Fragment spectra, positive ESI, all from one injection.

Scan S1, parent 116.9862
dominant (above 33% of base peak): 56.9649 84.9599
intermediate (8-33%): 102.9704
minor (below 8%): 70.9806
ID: Likely inorganic or metal-containing ion. Estimated probability 0.80. RT = 1672 s

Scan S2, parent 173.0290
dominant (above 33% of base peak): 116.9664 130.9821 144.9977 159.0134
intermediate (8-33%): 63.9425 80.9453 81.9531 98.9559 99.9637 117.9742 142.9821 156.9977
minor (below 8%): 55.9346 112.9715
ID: Likely inorganic or metal-containing ion. Estimated probability 0.80. RT = 1672 s

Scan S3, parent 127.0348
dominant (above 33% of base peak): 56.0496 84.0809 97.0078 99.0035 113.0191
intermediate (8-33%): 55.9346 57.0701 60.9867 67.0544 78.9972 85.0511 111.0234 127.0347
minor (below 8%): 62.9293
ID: Mass differences fit C2H4 to 99.0035. RT = 1674 s

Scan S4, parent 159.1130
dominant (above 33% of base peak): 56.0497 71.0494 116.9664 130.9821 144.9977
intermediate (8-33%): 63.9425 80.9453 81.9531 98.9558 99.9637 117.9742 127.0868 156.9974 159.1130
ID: Tentative composition C7H15N2O2+. This spectrum alone may not be enough to confirm it. Some main peaks are unassigned, so the spectrum may be mixed. RT = 1675 s

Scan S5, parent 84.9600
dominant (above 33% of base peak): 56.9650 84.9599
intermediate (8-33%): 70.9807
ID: Likely calcium adduct ion: CaCHO2+. Estimated probability 0.93. RT = 1678 s

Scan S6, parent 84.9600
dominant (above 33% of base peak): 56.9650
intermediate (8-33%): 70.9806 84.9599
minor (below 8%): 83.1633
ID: Likely calcium adduct ion: CaCHO2+. Estimated probability 0.93. RT = 1684 s

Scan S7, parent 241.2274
dominant (above 33% of base peak): 73.0399 [C2H5N2O+] 83.0858 [C6H11+]
intermediate (8-33%): 55.0544 [C4H7+] 57.0701 [C4H9+] 61.0399 69.0701 [C5H9+] 71.0858 [C5H11+] 97.1014 [C7H13+] 111.1171 [C8H15+] 241.2278 [C14H29N2O+ (precursor)]
minor (below 8%): 72.0810 [C4H10N+] 85.1015 [C6H13+] 125.1325 [C9H17+] 238.2610
ID: Likely formula C14H28N2O ([M+H]+, ion C14H29N2O+). Estimated probability 0.88. RT = 1695 s.
Candidates for C14H28N2O [M+H]+, with the chance of each: 4-undecylimidazolidin-2-one, CCCCCCCCCCCC1CNC(=O)N1: 0.08; 5,5-dipentyl-1,3-diazinan-2-one, CCCCCC1(CCCCC)CNC(=O)NC1: 0.07; 4,5,6-tri(propan-2-yl)-1,3-diazepan-2-one, CC(C)C1CNC(=O)NC(C(C)C)C1C(C)C: 0.04; CCCCCC1(CCCCC)CCNC(=O)N1 (in silico): 0.03; none of these: 0.78

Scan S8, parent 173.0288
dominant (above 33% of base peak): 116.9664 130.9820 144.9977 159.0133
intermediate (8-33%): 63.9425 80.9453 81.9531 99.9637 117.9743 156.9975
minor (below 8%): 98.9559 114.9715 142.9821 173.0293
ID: Likely inorganic or metal-containing ion. Estimated probability 0.80. RT = 1709 s

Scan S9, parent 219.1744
dominant (above 33% of base peak): 219.1747 [C15H23O+ (precursor)]
intermediate (8-33%): 57.0701 [C4H9+] 77.0388 [C6H5+] 95.0494 [C6H7O+] 105.0450 135.0804 [C9H11O+ (C6H12 lost)] 203.1436 [C14H19O+ (CH4 lost)]
minor (below 8%): 67.9633 83.9759 105.0702 [C8H9+] 108.1090 130.0132 141.0005
ID: Likely formula C15H22O ([M+H]+, ion C15H23O+). Estimated probability 0.88. RT = 1711 s.
Candidates, with the chance of each: 3,5-Di-tert-butylbenzaldehyde, CC(C)(C)c1cc(C=O)cc(C(C)(C)C)c1 as [M+H]+: 0.16; 3,5-Di-tert-butyl-4-hydroxybenzyl alcohol, CC(C)(C)c1cc(CO)cc(C(C)(C)C)c1O as [M+H-H2O]+: 0.03; none of these: 0.81

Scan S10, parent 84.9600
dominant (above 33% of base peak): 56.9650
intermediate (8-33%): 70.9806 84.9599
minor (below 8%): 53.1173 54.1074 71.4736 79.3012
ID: Likely calcium adduct ion: CaCHO2+. Estimated probability 0.93. RT = 1717 s

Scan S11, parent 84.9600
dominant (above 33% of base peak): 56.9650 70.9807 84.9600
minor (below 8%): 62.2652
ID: Likely calcium adduct ion: CaCHO2+. Estimated probability 0.93. RT = 1728 s

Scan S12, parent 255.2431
dominant (above 33% of base peak): 73.0398 [C2H5N2O+] 109.1014 [C8H13+] 195.1381
intermediate (8-33%): 57.0701 [C4H9+] 83.0858 [C6H11+] 95.0857 [C7H11+] 107.0857 [C8H11+] 111.0806 [C7H11O+] 125.0964 [C8H13O+] 137.0965 [C9H13O+] 139.0758 149.1324 151.1484 [C11H19+] 255.2432 [C15H31N2O+ (precursor)]
ID: The ion is C15H31N2O+. A better scan would help confirm this. Estimated probability 0.91. RT = 1729 s

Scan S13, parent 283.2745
dominant (above 33% of base peak): 69.0701 [C5H9+] 73.0398 [C2H5N2O+] 83.0857 [C6H11+]
intermediate (8-33%): 57.0700 [C4H9+] 61.0398 71.0857 [C5H11+] 81.0701 [C6H9+] 97.1013 [C7H13+] 111.1171 [C8H15+] 283.2751 [C17H35N2O+ (precursor)]
minor (below 8%): 85.1015 [C6H13+] 93.0702 [C7H9+] 107.0857 [C8H11+] 157.1339 [C8H17N2O+]
ID: Likely formula C17H34N2O ([M+H]+, ion C17H35N2O+). Estimated probability 0.83. RT = 1730 s.
Candidates for C17H34N2O [M+H]+, with the chance of each: [(Z)-hexadec-7-enyl]urea, CCCCCCCCC=CCCCCCCNC(N)=O: 0.31; none of these: 0.69

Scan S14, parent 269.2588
dominant (above 33% of base peak): 73.0399 [C2H5N2O+] 269.2593 [C16H33N2O+ (precursor)]
intermediate (8-33%): 61.0398 69.0701 [C5H9+] 83.0858 [C6H11+] 97.1013 [C7H13+]
minor (below 8%): 65.9083 71.0857 [C5H11+] 82.8790 88.9598 93.0702 [C7H9+] 103.9852 226.2536 [C15H32N+ (HNCO lost)] 231.2308
ID: Likely formula C16H32N2O ([M+H]+, ion C16H33N2O+). Estimated probability 0.81. RT = 1741 s

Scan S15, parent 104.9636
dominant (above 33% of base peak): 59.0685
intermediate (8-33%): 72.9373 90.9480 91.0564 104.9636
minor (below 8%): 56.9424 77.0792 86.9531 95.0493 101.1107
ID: Mass differences fit CH4O to 72.9373. RT = 1742 s

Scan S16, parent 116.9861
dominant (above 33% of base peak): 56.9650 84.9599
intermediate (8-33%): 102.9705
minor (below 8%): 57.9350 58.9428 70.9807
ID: Likely inorganic or metal-containing ion. Estimated probability 0.80. RT = 1744 s

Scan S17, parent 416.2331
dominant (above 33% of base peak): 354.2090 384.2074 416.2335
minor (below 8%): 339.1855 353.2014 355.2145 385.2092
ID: Mass differences fit CH4O to 384.2074. Tentative formulas, best first: C26H30N3O2+ 0.27. RT = 1745 s

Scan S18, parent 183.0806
dominant (above 33% of base peak): 105.0337 [C7H5O+ benzoyl]
intermediate (8-33%): 77.0388 [C6H5+ phenyl] 95.0494 [C6H7O+ (C7H4 lost)] 105.0449
minor (below 8%): 183.0807 [C13H11O+ (precursor)]
ID: Likely Benzophenone, O=C(c1ccccc1)c1ccccc1 (C13H10O, [M+H]+). Likely class: Benzene and substituted derivatives. Estimated probability 0.72. RT = 1748 s.
Candidates for C13H10O [M+H]+, with the chance of each: Benzophenone, O=C(c1ccccc1)c1ccccc1: 0.72; C=C1C=CC=C1C(=O)c1ccccc1 (in silico): 0.03; none of these: 0.25

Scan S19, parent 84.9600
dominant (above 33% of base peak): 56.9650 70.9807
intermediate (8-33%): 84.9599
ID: Likely calcium adduct ion: CaCHO2+. A better scan would help confirm this. Estimated probability 0.92. RT = 1750 s

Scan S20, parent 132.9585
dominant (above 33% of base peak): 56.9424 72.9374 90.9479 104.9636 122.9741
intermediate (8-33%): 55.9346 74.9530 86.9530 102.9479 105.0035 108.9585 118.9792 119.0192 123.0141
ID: Likely inorganic or metal-containing ion. Estimated probability 0.80. RT = 1751 s

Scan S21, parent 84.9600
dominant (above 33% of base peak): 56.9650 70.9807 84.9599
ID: Likely calcium adduct ion: CaCHO2+. Estimated probability 0.93. RT = 1752 s

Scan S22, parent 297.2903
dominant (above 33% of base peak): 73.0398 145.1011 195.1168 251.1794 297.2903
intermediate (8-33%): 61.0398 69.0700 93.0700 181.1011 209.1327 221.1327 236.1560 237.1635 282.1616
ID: [M+H]+ of C18H36N2O; a weak lead is [(Z)-heptadec-8-enyl]urea, CCCCCCCCC=CCCCCCCCNC(N)=O or something close to it. RT = 1753 s

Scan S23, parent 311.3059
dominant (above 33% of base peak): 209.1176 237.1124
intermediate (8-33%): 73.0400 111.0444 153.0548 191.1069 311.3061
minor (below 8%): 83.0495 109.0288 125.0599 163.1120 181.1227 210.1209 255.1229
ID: The ion is C19H39N2O+. A better scan would help confirm this. Some main peaks are unassigned, so the spectrum may be mixed. RT = 1756 s

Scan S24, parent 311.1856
dominant (above 33% of base peak): 209.1175 [C12H17O3+] 237.1124 [C13H17O4+ (C4H10O lost)]
intermediate (8-33%): 73.0398 111.0443 [C6H7O2+] 153.0547 [C8H9O3+] 191.1068 [C12H15O2+]
minor (below 8%): 69.0701 83.0494 [C5H7O+] 109.0286 125.0598 [C7H9O2+] 163.1119 181.0497 [C9H9O4+] 181.1225 [C11H17O2+] 255.1230 [C13H19O5+ (C4H8 lost)]
ID: Likely formula C17H26O5 ([M+H]+, ion C17H27O5+). Estimated probability 0.88. RT = 1757 s

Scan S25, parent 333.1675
dominant (above 33% of base peak): 333.1675 [C17H26NaO5+ (precursor)]
intermediate (8-33%): 91.0544 [C7H7+]
minor (below 8%): 59.0686 92.0577 147.0801 [C10H11O+] 240.2687 241.2720 277.1049 [C13H18NaO5+ (C4H8 lost)] 301.1912
ID: Likely formula C17H26O5 ([M+Na]+, ion C17H26NaO5+). This ion alone may not settle the call. Estimated probability 0.84. RT = 1757 s

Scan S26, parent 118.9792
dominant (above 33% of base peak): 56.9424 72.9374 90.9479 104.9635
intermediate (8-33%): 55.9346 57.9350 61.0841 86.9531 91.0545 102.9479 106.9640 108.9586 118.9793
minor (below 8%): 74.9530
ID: Likely inorganic or metal-containing ion. Estimated probability 0.80. RT = 1762 s

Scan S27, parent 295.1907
dominant (above 33% of base peak): 57.0702 [C4H9+] 85.0288 [C4H5O2+] 101.0237 [C4H5O3+] 175.1122 [C12H15O+] 193.1227 [C12H17O2+] 221.1177 [C13H17O3+ (C4H10O lost)]
intermediate (8-33%): 73.0287 [C3H5O2+] 83.0859 [C6H11+] 133.1015 [C10H13+] 137.0601 [C8H9O2+] 139.1121 [C9H15O+] 161.0965 [C11H13O+] 165.0550 [C9H9O3+] 239.1281 [C13H19O4+ (C4H8 lost)]
ID: Likely formula C17H26O4 ([M+H]+, ion C17H27O4+). Estimated probability 0.87. RT = 1763 s

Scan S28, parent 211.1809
dominant (above 33% of base peak): 95.0857 [C7H11+] 168.1749 [C11H22N+ (HNCO lost)] 211.1809 [C12H23N2O+ (precursor)]
intermediate (8-33%): 57.0701 [C4H9+] 67.0545 [C5H7+] 69.0701 [C5H9+] 70.0653 [C4H8N+] 73.0399 [C2H5N2O+] 81.0701 [C6H9+] 84.0810 [C5H10N+] 98.0967 [C6H12N+] 109.1014 [C8H13+] 113.0711 [C5H9N2O+ (C7H14 lost)] 151.1482 [C11H19+ (CH4N2O lost)]
ID: Likely formula C12H22N2O ([M+H]+, ion C12H23N2O+). Estimated probability 0.81. RT = 1763 s

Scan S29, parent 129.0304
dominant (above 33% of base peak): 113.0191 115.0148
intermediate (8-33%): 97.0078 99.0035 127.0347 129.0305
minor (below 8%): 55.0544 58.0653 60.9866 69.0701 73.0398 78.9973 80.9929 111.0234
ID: Likely magnesium adduct ion: MgC6H5N2+. Estimated probability 0.94. RT = 1776 s

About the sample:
Mass spectrometer: Orbitrap ID-X
Study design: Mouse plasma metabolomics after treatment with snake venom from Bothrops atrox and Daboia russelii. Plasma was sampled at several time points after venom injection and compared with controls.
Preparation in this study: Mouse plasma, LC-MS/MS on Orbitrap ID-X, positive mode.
Run type: pooled QC
Method: positive mode, Orbitrap ID-X
Dataset: Snake Metabolomics bothrops Daboia
MassIVE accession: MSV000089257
